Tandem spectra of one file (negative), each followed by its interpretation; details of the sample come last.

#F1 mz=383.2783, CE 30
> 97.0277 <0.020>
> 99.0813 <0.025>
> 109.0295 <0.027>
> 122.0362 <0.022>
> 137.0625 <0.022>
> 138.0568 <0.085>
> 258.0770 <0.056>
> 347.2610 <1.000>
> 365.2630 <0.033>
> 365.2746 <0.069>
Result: Likely formula C22H40O5 ([M-H]-, ion C22H39O5-). Class: Fatty Acyls. A better scan would help confirm this. (p = 0.89) The spectrum may be mixed. It comes off at 1.4 min.
Structure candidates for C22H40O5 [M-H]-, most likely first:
CCCCC(C)(O)CC=CC1C(O)CC(=O)C1CCCCCCC(O)CO, p=8%
CCCCC(C)CC(O)CCC1C(O)CC(=O)C1CCCCCCC(=O)O (in silico), p=3%
none of these, p=89%

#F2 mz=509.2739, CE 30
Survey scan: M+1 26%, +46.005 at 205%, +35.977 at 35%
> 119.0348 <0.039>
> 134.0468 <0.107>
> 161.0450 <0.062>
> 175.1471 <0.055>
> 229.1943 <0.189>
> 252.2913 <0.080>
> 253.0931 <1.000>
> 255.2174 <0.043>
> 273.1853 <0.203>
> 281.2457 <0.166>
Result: Probably MGMG 18:5, C27H42O9, as [M-H]-. (p = 0.78). It comes off at 1.4 min.

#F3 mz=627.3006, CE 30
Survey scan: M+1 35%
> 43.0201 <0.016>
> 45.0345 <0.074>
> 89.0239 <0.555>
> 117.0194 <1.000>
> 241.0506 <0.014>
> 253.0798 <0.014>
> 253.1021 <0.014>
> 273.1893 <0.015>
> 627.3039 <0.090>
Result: By mass alone: 89.0239 C3H5O3-, 45.0345 C2H5O-. No formula scored well. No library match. It comes off at 1.4 min.

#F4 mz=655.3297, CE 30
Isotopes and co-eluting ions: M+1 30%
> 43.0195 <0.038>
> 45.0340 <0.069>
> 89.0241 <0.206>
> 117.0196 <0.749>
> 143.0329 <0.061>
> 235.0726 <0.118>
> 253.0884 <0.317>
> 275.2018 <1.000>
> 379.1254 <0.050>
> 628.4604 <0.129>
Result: By mass alone: 89.0241 C3H5O3-, 45.0340 C2H5O-. No formula scored well. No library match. It comes off at 1.4 min.

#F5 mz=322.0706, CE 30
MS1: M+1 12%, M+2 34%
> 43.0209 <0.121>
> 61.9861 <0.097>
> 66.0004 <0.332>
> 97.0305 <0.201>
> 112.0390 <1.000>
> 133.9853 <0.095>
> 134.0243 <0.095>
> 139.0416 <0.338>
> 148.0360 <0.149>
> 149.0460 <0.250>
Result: By mass alone: 97.0305 C5H5O2-. Formula candidates: C10H16N3O7S-, score 0.21. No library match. It comes off at 1.4 min.

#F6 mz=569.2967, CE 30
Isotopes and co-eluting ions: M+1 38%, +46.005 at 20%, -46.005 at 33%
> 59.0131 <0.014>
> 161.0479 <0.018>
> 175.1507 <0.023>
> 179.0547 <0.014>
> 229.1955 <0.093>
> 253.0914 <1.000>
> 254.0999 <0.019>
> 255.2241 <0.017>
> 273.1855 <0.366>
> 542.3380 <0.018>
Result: Ion formula probably C29H45O11-. (p = 0.66). It comes off at 1.4 min.

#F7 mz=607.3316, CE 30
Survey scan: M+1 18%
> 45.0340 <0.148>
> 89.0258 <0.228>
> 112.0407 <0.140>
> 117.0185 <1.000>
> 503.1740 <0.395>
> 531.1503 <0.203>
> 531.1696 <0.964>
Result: By mass alone: 112.0407 C5H6NO2-, 45.0340 C2H5O-. No formula scored well. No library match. It comes off at 1.4 min.

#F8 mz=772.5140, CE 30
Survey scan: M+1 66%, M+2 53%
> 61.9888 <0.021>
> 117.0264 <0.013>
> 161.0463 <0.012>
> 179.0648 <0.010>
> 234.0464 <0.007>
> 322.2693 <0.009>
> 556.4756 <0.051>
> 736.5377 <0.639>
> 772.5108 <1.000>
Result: Losses from the precursor: HCl to 736.5377. Ion formula probably C42H75ClNO9-. This ion alone may not settle the call. (p = 0.74). It comes off at 1.4 min.

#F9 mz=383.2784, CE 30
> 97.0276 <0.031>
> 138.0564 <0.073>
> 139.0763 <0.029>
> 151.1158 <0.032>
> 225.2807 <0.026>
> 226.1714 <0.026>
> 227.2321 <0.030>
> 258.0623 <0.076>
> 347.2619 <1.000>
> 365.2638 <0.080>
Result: Ion formula C22H39O5-; adduct and structure open. A better scan would help confirm this. The spectrum may be mixed. It comes off at 1.4 min.

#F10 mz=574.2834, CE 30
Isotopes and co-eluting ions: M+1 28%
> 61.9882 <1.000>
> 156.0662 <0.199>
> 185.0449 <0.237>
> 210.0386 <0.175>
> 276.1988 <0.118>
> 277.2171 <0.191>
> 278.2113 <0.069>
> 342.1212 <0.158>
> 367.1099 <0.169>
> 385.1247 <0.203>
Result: Formula candidates: C27H44NO12-, score 0.32. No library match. It comes off at 1.4 min.

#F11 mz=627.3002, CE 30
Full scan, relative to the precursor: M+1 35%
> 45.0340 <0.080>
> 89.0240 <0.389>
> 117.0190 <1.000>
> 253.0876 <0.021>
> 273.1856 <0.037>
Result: By mass alone: 89.0240 C3H5O3-, 45.0340 C2H5O-. Formula candidates: C31H47O13-, score 0.38. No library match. It comes off at 1.4 min.

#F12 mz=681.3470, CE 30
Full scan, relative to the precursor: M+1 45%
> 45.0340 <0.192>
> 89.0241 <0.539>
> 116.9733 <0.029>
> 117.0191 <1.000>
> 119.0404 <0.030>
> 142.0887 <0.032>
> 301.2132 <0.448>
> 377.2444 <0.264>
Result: By mass alone: 89.0241 C3H5O3-, 45.0340 C2H5O-. No formula scored well. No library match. It comes off at 1.4 min.

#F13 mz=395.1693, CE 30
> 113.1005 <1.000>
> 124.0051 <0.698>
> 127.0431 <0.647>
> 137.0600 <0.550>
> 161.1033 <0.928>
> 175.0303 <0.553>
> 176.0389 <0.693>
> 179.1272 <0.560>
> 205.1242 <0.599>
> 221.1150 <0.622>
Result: Ion formula probably C20H27O8-. A better scan would help confirm this. Much of the strong signal is not assigned to this ion. The spectrum may be mixed. It comes off at 1.4 min.

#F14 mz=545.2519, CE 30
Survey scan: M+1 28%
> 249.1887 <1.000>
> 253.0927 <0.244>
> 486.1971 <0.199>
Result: Ion formula probably C27H42ClO9-. This ion alone may not settle the call. Much of the strong signal is not assigned to this ion. It comes off at 1.4 min.

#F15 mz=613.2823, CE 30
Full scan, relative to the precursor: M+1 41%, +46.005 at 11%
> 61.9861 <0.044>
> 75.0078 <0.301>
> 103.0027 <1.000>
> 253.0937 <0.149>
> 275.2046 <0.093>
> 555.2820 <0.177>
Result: By mass alone: 103.0027 C3H3O4-, 75.0078 C2H3O3-. Formula candidates: C34H45O8S-, score 0.16. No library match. It comes off at 1.4 min.

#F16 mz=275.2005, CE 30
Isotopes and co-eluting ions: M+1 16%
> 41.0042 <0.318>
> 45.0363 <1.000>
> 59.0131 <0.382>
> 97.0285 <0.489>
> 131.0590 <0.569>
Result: Ion formula probably C18H27O2-. A better scan would help confirm this. Much of the strong signal is not assigned to this ion. It comes off at 1.5 min.

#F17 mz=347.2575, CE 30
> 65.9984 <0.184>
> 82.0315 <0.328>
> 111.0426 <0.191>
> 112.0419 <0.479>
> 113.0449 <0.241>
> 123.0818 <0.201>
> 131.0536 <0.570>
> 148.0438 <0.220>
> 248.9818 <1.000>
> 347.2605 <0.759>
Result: Ion formula probably C22H35O3-. A better scan would help confirm this. Much of the strong signal is not assigned to this ion. The spectrum may be mixed. It comes off at 1.5 min.

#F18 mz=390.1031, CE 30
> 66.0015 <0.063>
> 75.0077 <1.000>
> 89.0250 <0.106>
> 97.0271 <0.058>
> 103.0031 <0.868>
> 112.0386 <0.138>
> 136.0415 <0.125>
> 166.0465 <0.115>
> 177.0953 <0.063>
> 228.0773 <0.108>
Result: By mass alone: 103.0031 C3H3O4-, 75.0077 C2H3O3-. No formula scored well. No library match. It comes off at 1.5 min.

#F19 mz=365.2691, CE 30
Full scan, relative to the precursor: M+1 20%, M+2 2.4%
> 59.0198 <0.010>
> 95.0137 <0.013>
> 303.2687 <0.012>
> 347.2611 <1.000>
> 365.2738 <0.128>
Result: Likely formula C22H38O4 ([M-H]-, ion C22H37O4-). Class: Fatty Acyls. A better scan would help confirm this. (p = 0.92). It comes off at 1.5 min.

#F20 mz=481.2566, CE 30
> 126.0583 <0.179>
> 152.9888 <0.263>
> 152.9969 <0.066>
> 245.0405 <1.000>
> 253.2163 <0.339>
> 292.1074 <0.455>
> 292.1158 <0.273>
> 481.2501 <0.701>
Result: No formula scored well. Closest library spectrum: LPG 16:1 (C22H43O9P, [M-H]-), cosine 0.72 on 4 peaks; too weak to name it. The spectrum may be mixed. It comes off at 1.5 min.

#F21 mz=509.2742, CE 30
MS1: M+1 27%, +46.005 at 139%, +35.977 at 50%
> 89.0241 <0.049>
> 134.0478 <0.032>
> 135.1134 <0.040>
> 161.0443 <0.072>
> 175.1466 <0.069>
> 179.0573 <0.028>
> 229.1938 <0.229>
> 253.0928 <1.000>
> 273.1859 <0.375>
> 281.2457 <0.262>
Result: Fragments: 281.2457 C18H33O2-, 273.1859 C18H25O2-, 253.0928 C9H17O8-, 229.1938 C17H25-. Probably MGMG 18:5, C27H42O9, as [M-H]-. (p = 0.79). It comes off at 1.5 min.

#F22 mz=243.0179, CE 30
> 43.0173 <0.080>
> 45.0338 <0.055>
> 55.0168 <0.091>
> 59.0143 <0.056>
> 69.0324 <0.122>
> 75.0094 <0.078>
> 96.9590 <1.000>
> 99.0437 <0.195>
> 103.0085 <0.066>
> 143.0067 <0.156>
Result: Losses from the precursor: C6H10O4 to 96.9590. Likely formula C6H12O8S ([M-H]-, ion C6H11O8S-). A better scan would help confirm this. (p = 0.92). It comes off at 1.5 min.
Structure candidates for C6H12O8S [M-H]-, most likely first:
CC1OC(OS(=O)(=O)O)C(O)C(O)C1O, p=11%
CC1OC(O)C(O)C(OS(=O)(=O)O)C1O, p=7%
[(2S)-3,4,5-trihydroxyoxan-2-yl]methyl hydrogen sulfate, O=S(=O)(O)OCC1OCC(O)C(O)C1O, p=5%
CC(OS(=O)(=O)O)C(O)C(O)C(O)C=O, p=4%
none of these, p=73%

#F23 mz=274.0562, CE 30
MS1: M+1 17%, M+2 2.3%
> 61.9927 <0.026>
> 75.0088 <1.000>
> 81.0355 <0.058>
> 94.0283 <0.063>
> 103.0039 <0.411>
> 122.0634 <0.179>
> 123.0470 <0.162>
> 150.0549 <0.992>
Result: By mass alone: 103.0039 C3H3O4-, 81.0355 C5H5O-, 75.0088 C2H3O3-. No formula scored well. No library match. It comes off at 1.5 min.

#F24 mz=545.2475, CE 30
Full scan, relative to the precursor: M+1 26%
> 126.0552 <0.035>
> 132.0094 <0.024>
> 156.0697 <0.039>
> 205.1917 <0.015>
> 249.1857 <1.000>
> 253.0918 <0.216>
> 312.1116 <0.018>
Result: A weak lead: MGMG 18:5, C27H42O9, [M+Cl]-. This ion alone may not settle the call. (p = 0.66). It comes off at 1.5 min.

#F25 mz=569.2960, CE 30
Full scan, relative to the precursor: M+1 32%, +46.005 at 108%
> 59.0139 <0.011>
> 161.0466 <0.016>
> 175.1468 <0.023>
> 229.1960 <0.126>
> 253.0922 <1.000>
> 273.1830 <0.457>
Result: A weak lead: MGMG 18:5, C27H42O9, [M+CH3COO]-. (p = 0.57). It comes off at 1.5 min.

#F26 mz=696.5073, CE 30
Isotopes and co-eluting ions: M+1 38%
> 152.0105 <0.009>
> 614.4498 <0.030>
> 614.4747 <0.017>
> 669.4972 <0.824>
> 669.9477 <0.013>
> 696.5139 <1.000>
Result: Losses from the precursor: HCN to 669.4972. Formula candidates: C39H70NO9-, score 0.62. Top candidate: [M-H]- of C39H71NO9. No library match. It comes off at 1.5 min.

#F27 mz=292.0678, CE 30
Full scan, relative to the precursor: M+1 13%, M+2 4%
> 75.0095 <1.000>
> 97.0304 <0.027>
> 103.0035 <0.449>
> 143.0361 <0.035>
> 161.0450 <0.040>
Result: By mass alone: 103.0035 C3H3O4-, 75.0095 C2H3O3-. Formula candidates: C10H14NO9-, score 0.82; C11H18NO4S2-, score 0.11. Top candidate: [M-H]- of C10H15NO9. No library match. It comes off at 1.5 min.

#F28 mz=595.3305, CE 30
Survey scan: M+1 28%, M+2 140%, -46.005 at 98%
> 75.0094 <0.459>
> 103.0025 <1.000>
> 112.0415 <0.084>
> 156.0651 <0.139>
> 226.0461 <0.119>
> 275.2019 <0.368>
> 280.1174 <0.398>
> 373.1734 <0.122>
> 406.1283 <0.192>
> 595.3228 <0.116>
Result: Ion formula probably C28H52O11P-. This ion alone may not settle the call. (p = 0.69). It comes off at 1.5 min.

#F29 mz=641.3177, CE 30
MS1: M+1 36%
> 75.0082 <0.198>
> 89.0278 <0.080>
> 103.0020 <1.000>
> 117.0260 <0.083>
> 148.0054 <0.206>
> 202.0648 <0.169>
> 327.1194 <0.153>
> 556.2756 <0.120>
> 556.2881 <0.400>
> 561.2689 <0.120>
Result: By mass alone: 103.0020 C3H3O4-, 75.0082 C2H3O3-. No formula scored well. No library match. It comes off at 1.5 min.

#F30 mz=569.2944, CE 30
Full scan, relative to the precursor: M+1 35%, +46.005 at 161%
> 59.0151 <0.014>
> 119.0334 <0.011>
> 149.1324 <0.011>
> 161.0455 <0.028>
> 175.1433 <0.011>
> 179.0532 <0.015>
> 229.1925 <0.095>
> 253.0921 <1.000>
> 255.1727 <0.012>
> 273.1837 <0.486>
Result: Fragment formulas: 273.1837 C18H25O2-, 253.0921 C9H17O8-. A weak lead: MGMG 18:5, C27H42O9, [M+CH3COO]-. (p = 0.57). It comes off at 1.5 min.

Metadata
Acquired on: ABI Sciex 6600 TripleTOF
Preparation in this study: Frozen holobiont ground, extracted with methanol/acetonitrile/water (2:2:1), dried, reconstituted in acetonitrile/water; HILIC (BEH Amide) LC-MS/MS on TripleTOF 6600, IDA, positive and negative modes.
Run type: pooled QC
Method: HILIC, negative mode
Sample metadata: material: Holobiont; sample source: holobiont; chromatography: HILIC; ACQUITY UPLC BEH Amide (100 x 2.1mm,1.7um)
Dataset: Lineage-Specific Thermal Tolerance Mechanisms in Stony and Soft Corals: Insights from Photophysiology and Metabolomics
